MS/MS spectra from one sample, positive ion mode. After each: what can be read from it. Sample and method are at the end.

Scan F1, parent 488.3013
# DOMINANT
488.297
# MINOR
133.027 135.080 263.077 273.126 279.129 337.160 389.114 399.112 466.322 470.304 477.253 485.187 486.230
Best ion formula, uncertain: C26H43NNaO6+. This scan alone may not settle the call. Elutes at 181 s.

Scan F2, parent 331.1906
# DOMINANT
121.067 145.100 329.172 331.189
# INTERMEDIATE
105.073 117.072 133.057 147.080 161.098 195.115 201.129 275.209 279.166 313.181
Ion formula C20H27O4+; adduct and structure open. Elutes at 212 s.

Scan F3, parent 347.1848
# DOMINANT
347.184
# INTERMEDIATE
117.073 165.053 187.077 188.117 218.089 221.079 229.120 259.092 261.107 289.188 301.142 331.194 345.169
Best ion formula, uncertain: C20H27O5+. This scan alone may not settle the call. Elutes at 213 s.

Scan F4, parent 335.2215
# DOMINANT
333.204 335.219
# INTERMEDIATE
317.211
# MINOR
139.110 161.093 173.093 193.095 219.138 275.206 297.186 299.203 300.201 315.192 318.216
Best ion formula, uncertain: C20H31O4+. Elutes at 221 s.

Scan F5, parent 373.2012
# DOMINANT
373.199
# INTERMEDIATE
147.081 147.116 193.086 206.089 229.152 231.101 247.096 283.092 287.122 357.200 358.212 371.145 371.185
Best ion formula, uncertain: C22H29O5+. Elutes at 231 s.

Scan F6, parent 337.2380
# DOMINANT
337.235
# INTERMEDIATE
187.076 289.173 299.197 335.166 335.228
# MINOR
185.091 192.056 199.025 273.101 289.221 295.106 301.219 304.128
Best ion formula, uncertain: C20H33O4+. This scan alone may not settle the call. Elutes at 258 s.

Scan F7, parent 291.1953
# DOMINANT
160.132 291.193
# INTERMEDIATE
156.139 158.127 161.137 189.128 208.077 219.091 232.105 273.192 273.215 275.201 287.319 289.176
Best ion formula, uncertain: C18H27O3+. This scan alone may not settle the call. Much of the strong signal is not assigned to this ion. Elutes at 275 s.

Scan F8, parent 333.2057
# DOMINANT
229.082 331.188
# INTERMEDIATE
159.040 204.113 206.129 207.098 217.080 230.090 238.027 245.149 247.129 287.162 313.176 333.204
Best ion formula, uncertain: C18H30NaO4+. This scan alone may not settle the call. Elutes at 297 s.

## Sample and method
Source: Cyanobacteria
MS platform: maXis
Preparation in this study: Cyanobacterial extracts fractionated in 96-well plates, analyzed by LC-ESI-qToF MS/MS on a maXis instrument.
Method: LC-ESI-qToF MS/MS, maXis
Study: Cyanobacteria
Repository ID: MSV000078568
